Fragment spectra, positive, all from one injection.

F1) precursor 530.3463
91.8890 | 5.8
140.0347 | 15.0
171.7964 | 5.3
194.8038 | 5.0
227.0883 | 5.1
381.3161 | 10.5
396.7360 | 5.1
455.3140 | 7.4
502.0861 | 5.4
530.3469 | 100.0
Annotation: Tentative composition C29H49NNaO6+. Another ion of the same compound would help confirm this. It comes off at 4.5 min.

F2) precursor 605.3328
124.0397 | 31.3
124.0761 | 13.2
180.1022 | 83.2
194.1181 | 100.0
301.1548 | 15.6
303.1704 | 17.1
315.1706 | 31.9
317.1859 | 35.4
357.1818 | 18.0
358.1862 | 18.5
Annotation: C34H45N4O6+; most likely C34H44N4O6 as [M+H]+. No structure assigned. Confidence 0.79. It comes off at 4.7 min.
Fragment ions: 124.0397 = C6H6NO2+; 124.0761 = C7H10NO+; 180.1022 = C10H14NO2+; 194.1181 = C11H16NO2+; 301.1548 = C17H21N2O3+; 303.1704 = C17H23N2O3+; 315.1706 = C18H23N2O3+; 317.1859 = C18H25N2O3+; 357.1818 = C20H25N2O4+; 358.1862 = C15H26N4O6+•

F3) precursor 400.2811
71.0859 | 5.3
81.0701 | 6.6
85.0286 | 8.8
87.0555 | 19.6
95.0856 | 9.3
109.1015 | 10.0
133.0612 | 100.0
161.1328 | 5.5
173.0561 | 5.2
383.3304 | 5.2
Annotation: Tentatively CCCCCCCCCCCCCC(=O)NCC(=O)NC(CC(N)=O)C(=O)O or a related isomer (C20H37N3O5, [M+H]+). Confidence 0.65. It comes off at 5.0 min.
Possible structures for C20H37N3O5 [M+H]+ (probability): 0.65 CCCCCCCCCCCCCC(=O)NCC(=O)NC(CC(N)=O)C(=O)O; 0.35 other
Fragment ions: 71.0859 = C5H11+; 81.0701 = C6H9+; 85.0286 = C4H5O2+; 87.0555 = C3H7N2O+; 95.0856 = C7H11+; 109.1015 = C8H13+; 133.0612 = C4H9N2O3+; 161.1328 = C12H17+; 173.0561 = C6H9N2O4+

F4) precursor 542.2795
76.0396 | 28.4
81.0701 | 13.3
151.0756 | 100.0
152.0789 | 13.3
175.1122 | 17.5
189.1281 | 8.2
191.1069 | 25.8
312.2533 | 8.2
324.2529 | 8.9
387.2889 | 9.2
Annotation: Tentative composition C27H44NO8S+. Confidence 0.59. It comes off at 5.0 min.
Fragment ions: 76.0396 = C2H6NO2+; 81.0701 = C6H9+; 151.0756 = C9H11O2+; 175.1122 = C12H15O+; 189.1281 = C13H17O+; 191.1069 = C12H15O2+; 312.2533 = C18H34NO3+; 324.2529 = C19H34NO3+; 387.2889 = C25H39O3+

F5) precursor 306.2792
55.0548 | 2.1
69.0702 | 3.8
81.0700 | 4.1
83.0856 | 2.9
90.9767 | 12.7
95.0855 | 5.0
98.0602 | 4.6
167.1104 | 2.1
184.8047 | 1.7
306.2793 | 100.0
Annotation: Tentative composition C20H36NO+. Confidence 0.75. It comes off at 5.1 min.
Fragment ions: 55.0548 = C4H7+; 69.0702 = C5H9+; 81.0700 = C6H9+; 83.0856 = C6H11+; 95.0855 = C7H11+; 98.0602 = C5H8NO+; 306.2793 = C20H36NO+ precursor

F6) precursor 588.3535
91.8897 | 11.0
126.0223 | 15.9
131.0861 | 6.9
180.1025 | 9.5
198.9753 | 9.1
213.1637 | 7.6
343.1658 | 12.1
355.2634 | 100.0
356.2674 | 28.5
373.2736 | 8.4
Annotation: Small ions: 131.0861 C10H11+. It comes off at 5.1 min.

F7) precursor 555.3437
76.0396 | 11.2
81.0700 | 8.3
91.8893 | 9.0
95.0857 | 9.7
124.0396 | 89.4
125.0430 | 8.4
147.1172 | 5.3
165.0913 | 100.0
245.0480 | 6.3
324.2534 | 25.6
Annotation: Ranked ion formulas (unconfirmed): C32H47N2O6+ (75% of fragment height). Under C32H47N2O6+: fragments: 324.2534 C19H34NO3+, 165.0913 C10H13O2+, 147.1172 C11H15+, 124.0396 C6H6NO2+, 95.0857 C7H11+, 81.0700 C6H9+, 76.0396 C2H6NO2+. It comes off at 5.1 min.

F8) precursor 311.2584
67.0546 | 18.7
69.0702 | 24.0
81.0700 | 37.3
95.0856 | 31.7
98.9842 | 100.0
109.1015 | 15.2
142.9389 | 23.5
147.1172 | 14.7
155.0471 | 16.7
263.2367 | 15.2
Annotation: The ion is C19H35O3+. Confidence 0.98. It comes off at 5.3 min.
Fragment ions: 67.0546 = C5H7+; 69.0702 = C5H9+; 81.0700 = C6H9+; 95.0856 = C7H11+; 109.1015 = C8H13+; 147.1172 = C11H15+; 263.2367 = C18H31O+ (CH4O2 lost)

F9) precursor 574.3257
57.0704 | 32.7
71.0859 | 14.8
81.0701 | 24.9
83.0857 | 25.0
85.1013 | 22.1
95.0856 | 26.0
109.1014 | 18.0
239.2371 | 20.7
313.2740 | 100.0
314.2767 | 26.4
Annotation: A weak lead: SQMG 16:0, C25H48O11S, [M+NH4]+. Confidence 0.55. It comes off at 5.5 min.
Fragment ions: 57.0704 = C4H9+; 71.0859 = C5H11+; 81.0701 = C6H9+; 83.0857 = C6H11+; 85.1013 = C6H13+; 95.0856 = C7H11+; 109.1014 = C8H13+; 239.2371 = C16H31O+; 313.2740 = C19H37O3+

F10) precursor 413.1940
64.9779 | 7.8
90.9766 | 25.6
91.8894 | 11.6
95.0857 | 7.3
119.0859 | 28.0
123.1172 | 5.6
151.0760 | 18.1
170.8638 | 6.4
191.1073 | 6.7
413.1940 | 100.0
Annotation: Tentative composition C22H30NaO6+. It comes off at 5.8 min.

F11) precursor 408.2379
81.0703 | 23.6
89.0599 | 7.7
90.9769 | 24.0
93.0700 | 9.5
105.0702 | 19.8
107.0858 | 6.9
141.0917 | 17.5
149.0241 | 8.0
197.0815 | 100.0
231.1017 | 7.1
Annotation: Tentative composition C22H34NO6+. Confidence 0.55. It comes off at 5.8 min.
Fragment ions: 81.0703 = C6H9+; 93.0700 = C7H9+; 105.0702 = C8H9+; 107.0858 = C8H11+; 141.0917 = C8H13O2+; 149.0241 = C8H5O3+; 197.0815 = C10H13O4+; 231.1017 = C14H15O3+

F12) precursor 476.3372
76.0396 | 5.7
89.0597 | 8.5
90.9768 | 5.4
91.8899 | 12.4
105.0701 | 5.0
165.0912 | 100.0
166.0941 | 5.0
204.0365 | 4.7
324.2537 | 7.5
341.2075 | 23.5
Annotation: Tentative composition C28H46NO5+. Confidence 0.84. It comes off at 5.8 min.
Fragment ions: 76.0396 = C2H6NO2+; 105.0701 = C8H9+; 165.0912 = C10H13O2+; 324.2537 = C19H34NO3+

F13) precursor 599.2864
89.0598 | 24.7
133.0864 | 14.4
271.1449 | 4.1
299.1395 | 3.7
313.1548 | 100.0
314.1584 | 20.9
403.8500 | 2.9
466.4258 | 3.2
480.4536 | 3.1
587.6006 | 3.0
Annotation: Tentatively C=CC1=C(C)C(=Cc2[nH]c(Cc3[nH]c(C=C4NC(=O)C(C)=C4C=C)c(C)c3CCC(=O)O)c(CCC(=O)OC)c2C)NC1=O or a related isomer (C34H38N4O6, [M+H]+). Confidence 0.52. It comes off at 5.9 min.
Possible structures for C34H38N4O6 [M+H]+ (probability): 0.16 C=CC1=C(C)C(=Cc2[nH]c(Cc3[nH]c(C=C4NC(=O)C(C)=C4C=C)c(C)c3CCC(=O)O)c(CCC(=O)OC)c2C)NC1=O; 0.08 C=CC1=C(C)C(=O)NC1=Cc1[nH]c(C(C)c2[nH]c(C=C3NC(=O)C(C)=C3C=C)c(C)c2CCC(=O)O)c(CCC(=O)O)c1C; 0.06 C=CC1=C(C)C(=Cc2[nH]c(Cc3[nH]c(C=C4NC(=O)C(C)=C4C=C)c(C)c3CCC(=O)OC)c(CCC(=O)O)c2C)NC1=O; 0.05 C=CC1=C(C)C(=O)NC1=Cc1[nH]c(Cc2[nH]c(C=C3NC(=O)C(C)=C3C=C)c(C)c2CCC(=O)OC)c(CCC(=O)O)c1C; 0.04 C=CC1=C(C)C(=Cc2[nH]c(C(C)c3[nH]c(C=C4NC(=O)C(C)=C4C=C)c(C)c3CCC(=O)O)c(CCC(=O)O)c2C)NC1=O (in silico); 0.61 other
Fragment ions: 271.1449 = C16H19N2O2+; 313.1548 = C18H21N2O3+

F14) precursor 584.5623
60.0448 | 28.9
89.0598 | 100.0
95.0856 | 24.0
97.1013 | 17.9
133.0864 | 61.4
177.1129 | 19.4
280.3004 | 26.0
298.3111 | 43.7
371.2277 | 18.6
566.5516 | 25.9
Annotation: Tentative composition C36H74NO4+. The call may need more than this one scan. Confidence 0.59. It comes off at 6.5 min.
Fragment ions: 60.0448 = C2H6NO+; 95.0856 = C7H11+; 97.1013 = C7H13+; 280.3004 = C19H38N+; 298.3111 = C19H40NO+; 566.5516 = C36H72NO3+ (H2O lost)

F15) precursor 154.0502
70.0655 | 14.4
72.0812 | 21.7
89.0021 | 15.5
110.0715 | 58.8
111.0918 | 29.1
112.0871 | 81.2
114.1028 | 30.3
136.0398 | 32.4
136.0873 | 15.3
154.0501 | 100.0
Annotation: C7H8NO3+; most likely C7H7NO3 as [M+H]+. No structure assigned. It comes off at 6.8 min.

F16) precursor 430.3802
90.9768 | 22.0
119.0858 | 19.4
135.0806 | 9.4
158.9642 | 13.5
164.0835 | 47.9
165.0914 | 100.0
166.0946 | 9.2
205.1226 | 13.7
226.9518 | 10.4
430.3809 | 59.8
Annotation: Small ions: 135.0806 C9H11O+, 119.0858 C9H11+. It comes off at 7.5 min.

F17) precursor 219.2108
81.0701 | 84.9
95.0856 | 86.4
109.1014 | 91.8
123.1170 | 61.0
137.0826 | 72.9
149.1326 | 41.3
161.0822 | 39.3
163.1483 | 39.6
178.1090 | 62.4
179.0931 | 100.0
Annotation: Tentative composition C16H27+. The call may need more than this one scan. Some main peaks are unassigned, so the spectrum may be mixed. It comes off at 7.8 min.

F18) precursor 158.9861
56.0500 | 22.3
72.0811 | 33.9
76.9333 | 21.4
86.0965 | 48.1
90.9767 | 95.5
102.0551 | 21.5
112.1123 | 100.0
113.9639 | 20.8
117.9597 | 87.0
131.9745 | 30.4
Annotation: Reads as inorganic or metal-containing ion. Confidence 0.80. It comes off at 8.3 min.

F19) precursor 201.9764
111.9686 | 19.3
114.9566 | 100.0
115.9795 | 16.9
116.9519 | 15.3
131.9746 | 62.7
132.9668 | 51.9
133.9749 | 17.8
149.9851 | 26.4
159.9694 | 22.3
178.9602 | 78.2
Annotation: Reads as inorganic or metal-containing ion. Confidence 0.80. It comes off at 8.4 min.

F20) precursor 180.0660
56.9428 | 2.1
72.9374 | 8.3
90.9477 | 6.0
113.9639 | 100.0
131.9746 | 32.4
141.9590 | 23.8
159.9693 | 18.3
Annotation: Reads as inorganic or metal-containing ion. Confidence 0.80. It comes off at 9.8 min.

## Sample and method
Organism or sample type: Homo sapiens
Acquired on: Q Exactive
Preparation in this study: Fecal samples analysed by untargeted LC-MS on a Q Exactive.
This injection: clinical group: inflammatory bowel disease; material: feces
Project: IBD Stool Samples Metabolomics
Tags: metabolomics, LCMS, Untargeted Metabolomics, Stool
